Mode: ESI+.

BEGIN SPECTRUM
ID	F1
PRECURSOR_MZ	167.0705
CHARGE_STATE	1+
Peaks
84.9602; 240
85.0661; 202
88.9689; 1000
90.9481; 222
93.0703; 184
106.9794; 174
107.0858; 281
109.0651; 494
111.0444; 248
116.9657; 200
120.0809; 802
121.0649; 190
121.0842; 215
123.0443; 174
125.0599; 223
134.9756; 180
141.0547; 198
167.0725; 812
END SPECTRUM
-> Mass differences fit C2H2O to 125.0599, CH2O2 to 121.0649, C2H2O3 to 93.0703. Small ions: 141.0547 C7H9O3+, 125.0599 C7H9O2+, 123.0443 C7H7O2+, 121.0649 C8H9O+, 111.0444 C6H7O2+, 109.0651 C7H9O+, 107.0858 C8H11+, 93.0703 C7H9+. RT = 31 s

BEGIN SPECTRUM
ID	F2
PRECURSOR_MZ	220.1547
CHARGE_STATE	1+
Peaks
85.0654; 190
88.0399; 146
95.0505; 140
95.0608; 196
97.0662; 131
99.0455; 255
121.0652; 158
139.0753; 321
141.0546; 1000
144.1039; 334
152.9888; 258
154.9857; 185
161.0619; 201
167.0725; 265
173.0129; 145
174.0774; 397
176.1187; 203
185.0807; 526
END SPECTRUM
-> The ion is C10H22NO4+. A better scan would help confirm this. Much of the strong signal is not assigned to this ion. RT = 34 s

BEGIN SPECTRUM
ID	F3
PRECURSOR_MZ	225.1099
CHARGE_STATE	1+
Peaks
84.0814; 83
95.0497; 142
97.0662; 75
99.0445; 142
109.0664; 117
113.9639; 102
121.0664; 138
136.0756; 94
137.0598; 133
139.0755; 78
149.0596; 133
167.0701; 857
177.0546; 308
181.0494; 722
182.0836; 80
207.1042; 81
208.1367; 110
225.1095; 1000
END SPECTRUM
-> Tentative composition C10H18NaO4+. A better scan would help confirm this. RT = 35 s

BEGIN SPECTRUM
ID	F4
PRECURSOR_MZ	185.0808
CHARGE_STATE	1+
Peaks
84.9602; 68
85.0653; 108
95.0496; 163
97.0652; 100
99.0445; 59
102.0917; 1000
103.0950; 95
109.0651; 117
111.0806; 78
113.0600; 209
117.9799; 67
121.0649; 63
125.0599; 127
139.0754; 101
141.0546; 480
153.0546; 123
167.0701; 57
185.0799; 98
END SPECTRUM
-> C9H13O4+; most likely C9H12O4 as [M+H]+. No structure assigned. RT = 35 s.
Peak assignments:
  185.0799 = precursor
  167.0701 = C9H11O3+ loss of H2O
  153.0546 = C8H9O3+ loss of CH4O
  141.0546 = C7H9O3+ loss of C2H4O
  139.0754 = C8H11O2+ loss of CH2O2
  125.0599 = C7H9O2+ loss of C2H4O2
  121.0649 = C8H9O+ loss of CH2O2 + H2O
  113.0600 = C6H9O2+ loss of C3H4O2
  111.0806 = C7H11O+ loss of C2H2O3
  109.0651 = C7H9O+ loss of C2H4O3
  99.0445 = C5H7O2+ loss of C4H6O2
  97.0652 = C6H9O+ loss of C3H4O3
  95.0496 = C6H7O+ loss of C3H6O3
  85.0653 = C5H9O+

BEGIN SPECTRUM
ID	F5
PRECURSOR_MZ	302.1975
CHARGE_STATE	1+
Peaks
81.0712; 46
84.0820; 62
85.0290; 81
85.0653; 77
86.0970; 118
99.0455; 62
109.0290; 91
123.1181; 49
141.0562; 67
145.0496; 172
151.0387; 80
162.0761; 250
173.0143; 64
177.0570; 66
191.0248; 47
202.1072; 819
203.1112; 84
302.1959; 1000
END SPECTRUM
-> Tentative composition C15H28NO5+. RT = 35 s.
Peak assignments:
  302.1959 = precursor
  202.1072 = C9H16NO4+
  162.0761 = C6H12NO4+
  151.0387 = C8H7O3+
  145.0496 = C6H9O4+
  109.0290 = C6H5O2+
  86.0970 = C5H12N+
  85.0653 = C5H9O+
  85.0290 = C4H5O2+
Structure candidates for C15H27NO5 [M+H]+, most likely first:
  CC1(C)CC(O)CC(C)(C)N1CCOC(=O)CCOC=O: 0.11
  CC1(C)CC(O)CC(C)(C)N1CCOC(=O)CCC(=O)O: 0.11
  not listed: 0.78

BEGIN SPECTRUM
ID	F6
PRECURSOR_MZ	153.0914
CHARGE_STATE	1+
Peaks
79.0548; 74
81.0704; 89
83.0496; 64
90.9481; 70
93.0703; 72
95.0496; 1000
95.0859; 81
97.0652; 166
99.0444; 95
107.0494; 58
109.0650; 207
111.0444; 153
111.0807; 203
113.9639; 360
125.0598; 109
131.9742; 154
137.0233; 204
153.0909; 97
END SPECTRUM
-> C9H13O2+; most likely C9H12O2 as [M+H]+. No structure assigned. RT = 37 s.
Peak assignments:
  153.0909 = precursor
  125.0598 = C7H9O2+ loss of C2H4
  111.0807 = C7H11O+ loss of C2H2O
  111.0444 = C6H7O2+ loss of C3H6
  109.0650 = C7H9O+ loss of C2H4O
  107.0494 = C7H7O+ loss of C2H6O
  99.0444 = C5H7O2+ loss of C4H6
  97.0652 = C6H9O+ loss of C3H4O
  95.0859 = C7H11+ loss of C2H2O2
  95.0496 = C6H7O+ loss of C3H6O
  93.0703 = C7H9+ loss of C2H4O2
  83.0496 = C5H7O+ loss of C4H6O
  81.0704 = C6H9+ loss of C3H4O2
  79.0548 = C6H7+ loss of C3H6O2

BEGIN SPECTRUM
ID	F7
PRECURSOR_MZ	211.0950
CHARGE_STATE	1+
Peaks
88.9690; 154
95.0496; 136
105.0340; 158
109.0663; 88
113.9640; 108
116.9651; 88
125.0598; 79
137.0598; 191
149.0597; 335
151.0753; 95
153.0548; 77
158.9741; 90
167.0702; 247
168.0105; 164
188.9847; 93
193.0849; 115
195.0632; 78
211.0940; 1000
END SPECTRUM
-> Tentative composition C9H16NaO4+. This ion alone may not settle the call. RT = 37 s

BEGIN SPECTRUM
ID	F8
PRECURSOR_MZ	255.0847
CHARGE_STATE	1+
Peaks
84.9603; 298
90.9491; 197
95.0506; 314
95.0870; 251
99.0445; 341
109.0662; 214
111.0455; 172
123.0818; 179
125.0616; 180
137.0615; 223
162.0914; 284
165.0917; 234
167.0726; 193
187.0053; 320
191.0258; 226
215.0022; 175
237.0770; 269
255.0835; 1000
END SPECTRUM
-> Small ions: 99.0445 C5H7O2+. RT = 37 s

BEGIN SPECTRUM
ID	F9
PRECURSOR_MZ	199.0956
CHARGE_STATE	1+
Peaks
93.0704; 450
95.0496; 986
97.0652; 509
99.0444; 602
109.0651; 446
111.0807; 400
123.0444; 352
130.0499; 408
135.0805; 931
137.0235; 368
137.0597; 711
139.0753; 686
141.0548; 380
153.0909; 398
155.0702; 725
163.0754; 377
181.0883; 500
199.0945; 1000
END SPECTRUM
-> Mass differences fit 2 H2O to 163.0754, CH2O2 to 153.0909, C2H4O2 to 139.0753. Small ions: 141.0548 C7H9O3+, 130.0499 C5H8NO3+, 123.0444 C7H7O2+, 111.0807 C7H11O+, 109.0651 C7H9O+, 99.0444 C5H7O2+, 97.0652 C6H9O+, 95.0496 C6H7O+, 93.0704 C7H9+. RT = 38 s

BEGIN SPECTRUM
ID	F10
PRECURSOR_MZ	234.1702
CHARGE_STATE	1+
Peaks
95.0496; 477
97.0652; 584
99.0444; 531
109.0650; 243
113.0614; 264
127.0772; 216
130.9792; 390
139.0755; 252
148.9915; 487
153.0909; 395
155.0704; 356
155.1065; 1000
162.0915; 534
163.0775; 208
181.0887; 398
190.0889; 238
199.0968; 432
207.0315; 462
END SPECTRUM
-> C11H24NO4+; most likely C11H20O4 as [M+NH4]+. No structure assigned. Much of the strong signal is not assigned to this ion. RT = 38 s

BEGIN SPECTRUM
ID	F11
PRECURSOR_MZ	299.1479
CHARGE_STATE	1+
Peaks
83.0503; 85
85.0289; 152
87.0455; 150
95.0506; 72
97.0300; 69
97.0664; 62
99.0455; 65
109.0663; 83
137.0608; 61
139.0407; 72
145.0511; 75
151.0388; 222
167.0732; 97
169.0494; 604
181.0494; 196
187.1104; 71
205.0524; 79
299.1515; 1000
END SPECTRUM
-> Small ions: 145.0511 C7H5N4+, 85.0289 C4H5O2+. Ranked ion formulas (unconfirmed): C15H23O6+ 0.21. RT = 39 s

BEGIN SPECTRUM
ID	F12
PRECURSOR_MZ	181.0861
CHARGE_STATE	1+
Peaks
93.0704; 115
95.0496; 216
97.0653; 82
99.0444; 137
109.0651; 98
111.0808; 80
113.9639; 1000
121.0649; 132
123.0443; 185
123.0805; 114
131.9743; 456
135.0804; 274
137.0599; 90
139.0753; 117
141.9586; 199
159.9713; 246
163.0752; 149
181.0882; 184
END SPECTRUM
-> Tentative composition C10H13O3+. Much of the strong signal is not assigned to this ion. RT = 40 s

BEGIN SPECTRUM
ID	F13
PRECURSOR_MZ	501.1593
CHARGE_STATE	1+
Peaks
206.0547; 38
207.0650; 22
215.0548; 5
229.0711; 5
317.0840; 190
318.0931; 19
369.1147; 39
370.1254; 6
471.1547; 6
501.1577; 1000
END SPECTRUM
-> Tentatively COc1cc(OC)c(OC2OC(COC3OCC(O)(CO)C3O)C(O)C(O)C2O)c(OC)c1 or a related isomer (C20H30O13, [M+Na]+). Likely class: Organooxygen compounds. RT = 40 s.
Peak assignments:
  501.1577 = precursor
  369.1147 = C15H22NaO9+
  317.0840 = C11H18NaO9+
  207.0650 = C11H11O4+
  206.0547 = C9H11NaO4+•

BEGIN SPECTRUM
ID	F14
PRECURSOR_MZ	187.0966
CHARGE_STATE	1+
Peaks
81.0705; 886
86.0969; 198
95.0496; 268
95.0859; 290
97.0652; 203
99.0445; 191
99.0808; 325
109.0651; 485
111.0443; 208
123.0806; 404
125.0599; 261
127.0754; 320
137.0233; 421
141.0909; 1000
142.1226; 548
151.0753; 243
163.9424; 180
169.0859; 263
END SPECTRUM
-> Mass differences fit H2O to 169.0859, 2 H2O to 151.0753, CH2O2 to 141.0909, C2H4O2 to 127.0754. Small ions: 127.0754 C7H11O2+, 125.0599 C7H9O2+, 111.0443 C6H7O2+, 109.0651 C7H9O+, 99.0808 C6H11O+, 99.0445 C5H7O2+, 97.0652 C6H9O+, 95.0859 C7H11+, 95.0496 C6H7O+, 81.0705 C6H9+. RT = 41 s

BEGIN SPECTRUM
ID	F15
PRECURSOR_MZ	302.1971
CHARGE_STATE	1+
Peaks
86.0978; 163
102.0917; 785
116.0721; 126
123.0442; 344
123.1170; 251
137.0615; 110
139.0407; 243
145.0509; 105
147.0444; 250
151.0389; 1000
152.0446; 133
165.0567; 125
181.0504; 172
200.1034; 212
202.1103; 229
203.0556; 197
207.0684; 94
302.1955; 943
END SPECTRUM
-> C15H28NO5+; most likely C15H27NO5 as [M+H]+. No structure assigned. A better scan would help confirm this. RT = 41 s.
Peak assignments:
  302.1955 = precursor
  151.0389 = C8H7O3+
  147.0444 = C9H7O2+
  123.1170 = C9H15+
  123.0442 = C7H7O2+
  102.0917 = C5H12NO+
Structure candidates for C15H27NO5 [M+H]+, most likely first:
  CC1(C)CC(O)CC(C)(C)N1CCOC(=O)CCC(=O)O: 0.38
  not listed: 0.62

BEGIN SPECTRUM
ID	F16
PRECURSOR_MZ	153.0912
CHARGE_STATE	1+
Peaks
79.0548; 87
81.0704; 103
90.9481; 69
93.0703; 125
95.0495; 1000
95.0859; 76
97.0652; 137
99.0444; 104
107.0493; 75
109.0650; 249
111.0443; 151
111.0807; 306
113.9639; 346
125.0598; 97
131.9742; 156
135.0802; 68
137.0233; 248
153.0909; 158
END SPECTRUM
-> C9H13O2+; most likely C9H12O2 as [M+H]+. No structure assigned. RT = 42 s.
Peak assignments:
  153.0909 = precursor
  125.0598 = C7H9O2+ loss of C2H4
  111.0807 = C7H11O+ loss of C2H2O
  111.0443 = C6H7O2+ loss of C3H6
  109.0650 = C7H9O+ loss of C2H4O
  107.0493 = C7H7O+ loss of C2H6O
  99.0444 = C5H7O2+ loss of C4H6
  97.0652 = C6H9O+ loss of C3H4O
  95.0859 = C7H11+ loss of C2H2O2
  95.0495 = C6H7O+ loss of C3H6O
  93.0703 = C7H9+ loss of C2H4O2
  81.0704 = C6H9+ loss of C3H4O2
  79.0548 = C6H7+ loss of C3H6O2

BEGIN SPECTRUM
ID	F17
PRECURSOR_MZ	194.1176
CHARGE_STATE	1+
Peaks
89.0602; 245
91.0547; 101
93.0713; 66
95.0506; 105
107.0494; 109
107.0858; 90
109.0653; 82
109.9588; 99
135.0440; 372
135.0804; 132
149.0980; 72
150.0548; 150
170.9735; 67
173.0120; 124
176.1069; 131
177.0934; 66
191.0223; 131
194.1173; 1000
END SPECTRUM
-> The ion is C11H16NO2+. RT = 42 s

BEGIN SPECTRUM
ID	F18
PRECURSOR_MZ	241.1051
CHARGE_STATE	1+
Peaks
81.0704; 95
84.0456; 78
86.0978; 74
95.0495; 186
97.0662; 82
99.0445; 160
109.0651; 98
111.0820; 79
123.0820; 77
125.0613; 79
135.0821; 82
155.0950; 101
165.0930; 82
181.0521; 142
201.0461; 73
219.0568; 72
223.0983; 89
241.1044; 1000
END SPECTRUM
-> Small ions: 99.0445 C5H7O2+, 81.0704 C6H9+. RT = 43 s

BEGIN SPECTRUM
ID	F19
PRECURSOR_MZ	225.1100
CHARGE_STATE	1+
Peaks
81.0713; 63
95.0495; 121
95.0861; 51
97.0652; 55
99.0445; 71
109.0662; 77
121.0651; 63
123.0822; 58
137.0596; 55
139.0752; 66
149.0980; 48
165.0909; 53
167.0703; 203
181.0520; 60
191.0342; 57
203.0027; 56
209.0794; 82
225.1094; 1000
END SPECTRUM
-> C10H18NaO4+; most likely C10H18O4 as [M+Na]+. No structure assigned. RT = 44 s

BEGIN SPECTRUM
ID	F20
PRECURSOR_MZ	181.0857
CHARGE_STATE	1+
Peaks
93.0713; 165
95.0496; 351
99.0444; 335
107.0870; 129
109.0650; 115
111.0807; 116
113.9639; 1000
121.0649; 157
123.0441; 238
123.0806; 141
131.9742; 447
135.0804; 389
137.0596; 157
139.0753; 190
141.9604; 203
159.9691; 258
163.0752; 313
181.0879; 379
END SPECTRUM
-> Tentative composition C10H13O3+. RT = 45 s.
Peak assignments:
  181.0879 = precursor
  163.0752 = C10H11O2+ loss of H2O
  139.0753 = C8H11O2+ loss of C2H2O
  137.0596 = C8H9O2+ loss of C2H4O
  123.0441 = C7H7O2+ loss of C3H6O
  121.0649 = C8H9O+ loss of C2H4O2
  111.0807 = C7H11O+ loss of C3H2O2
  109.0650 = C7H9O+ loss of C3H4O2
  99.0444 = C5H7O2+ loss of C5H6O
  95.0496 = C6H7O+ loss of C4H6O2

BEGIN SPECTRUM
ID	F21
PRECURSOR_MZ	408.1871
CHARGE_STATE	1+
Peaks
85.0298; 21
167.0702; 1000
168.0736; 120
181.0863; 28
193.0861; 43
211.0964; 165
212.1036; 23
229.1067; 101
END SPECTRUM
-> Tentatively COc1cc(CC(O)CO)cc(OC)c1OC1OC(CO)C(O)C(O)C1O or a related isomer (C17H26O10, [M+NH4]+). RT = 47 s.
Peak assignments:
  229.1067 = C11H17O5+
  211.0964 = C11H15O4+
  193.0861 = C11H13O3+
  167.0702 = C9H11O3+
Structure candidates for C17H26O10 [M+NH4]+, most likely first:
  COc1cc(CC(O)CO)cc(OC)c1OC1OC(CO)C(O)C(O)C1O: 0.53
  Todatriol glucoside, COc1cc(CC(O)COC2OC(CO)C(O)C(O)C2O)cc(O)c1OC: 0.10
  COc1cc(CC(O)COC2OC(CO)C(O)C(O)C2O)cc(OC)c1O: 0.06
  not listed: 0.31

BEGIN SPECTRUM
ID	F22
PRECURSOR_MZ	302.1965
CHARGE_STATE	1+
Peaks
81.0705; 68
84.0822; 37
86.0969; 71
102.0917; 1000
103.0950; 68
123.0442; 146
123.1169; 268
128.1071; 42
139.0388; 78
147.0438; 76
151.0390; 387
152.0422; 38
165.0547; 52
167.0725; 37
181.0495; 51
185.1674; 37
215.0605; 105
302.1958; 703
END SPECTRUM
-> [M+H]+ of C15H27NO5, probably CC1(C)CC(OC(=O)CCC(=O)O)CC(C)(C)N1CCO. RT = 47 s.
Peak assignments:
  302.1958 = precursor
  165.0547 = C9H9O3+
  151.0390 = C8H7O3+
  147.0438 = C9H7O2+
  139.0388 = C7H7O3+
  128.1071 = C7H14NO+
  123.1169 = C9H15+
  123.0442 = C7H7O2+
  102.0917 = C5H12NO+
  86.0969 = C5H12N+
  81.0705 = C6H9+
Structure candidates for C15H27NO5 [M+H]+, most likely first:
  CC1(C)CC(OC(=O)CCC(=O)O)CC(C)(C)N1CCO: 0.70
  not listed: 0.30

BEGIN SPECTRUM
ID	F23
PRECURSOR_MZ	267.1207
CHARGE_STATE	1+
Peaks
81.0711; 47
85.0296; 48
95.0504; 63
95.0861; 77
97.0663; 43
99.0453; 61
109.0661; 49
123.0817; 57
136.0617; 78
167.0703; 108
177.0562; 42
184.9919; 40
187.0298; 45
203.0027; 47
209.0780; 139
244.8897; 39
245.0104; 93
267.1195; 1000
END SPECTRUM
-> Tentative composition C12H20NaO5+. A better scan would help confirm this. RT = 48 s

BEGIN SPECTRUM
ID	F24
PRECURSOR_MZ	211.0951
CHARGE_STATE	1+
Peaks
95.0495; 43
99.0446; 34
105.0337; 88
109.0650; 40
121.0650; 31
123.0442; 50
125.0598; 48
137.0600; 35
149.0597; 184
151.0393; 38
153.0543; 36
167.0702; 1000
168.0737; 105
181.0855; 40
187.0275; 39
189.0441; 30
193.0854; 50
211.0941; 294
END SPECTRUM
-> Tentative composition C11H15O4+. A better scan would help confirm this. RT = 49 s.
Peak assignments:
  193.0854 = C11H13O3+ loss of H2O
  181.0855 = C10H13O3+ loss of CH2O
  167.0702 = C9H11O3+ loss of C2H4O
  149.0597 = C9H9O2+ loss of C2H6O2
  125.0598 = C7H9O2+ loss of C4H6O2
  123.0442 = C7H7O2+ loss of C4H8O2
  105.0337 = C7H5O+
  95.0495 = C6H7O+
Structure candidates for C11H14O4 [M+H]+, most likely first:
  2-(2-Hydroxyethoxy)ethyl benzoate, O=C(OCCOCCO)c1ccccc1: 0.39
  not listed: 0.61

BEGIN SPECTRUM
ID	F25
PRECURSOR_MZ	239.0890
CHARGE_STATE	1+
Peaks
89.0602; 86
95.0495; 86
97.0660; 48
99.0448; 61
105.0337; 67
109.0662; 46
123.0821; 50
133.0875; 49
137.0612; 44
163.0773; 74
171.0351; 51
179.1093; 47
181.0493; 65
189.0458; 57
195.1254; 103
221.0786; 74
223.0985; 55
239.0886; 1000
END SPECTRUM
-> The ion is C10H16NaO5+. A better scan would help confirm this. RT = 49 s

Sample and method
Organism listed for the study: Bike
Acquired on: Q Exactive
Preparation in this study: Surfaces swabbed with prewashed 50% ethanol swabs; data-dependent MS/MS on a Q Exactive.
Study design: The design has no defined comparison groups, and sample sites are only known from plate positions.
Sample: material: swab of bike, helmet or lock surface; extract: 50% ethanol swab; setting: bike and helmet surfaces
Dataset: Wide MS Course Human Habitat Group 1
Accession: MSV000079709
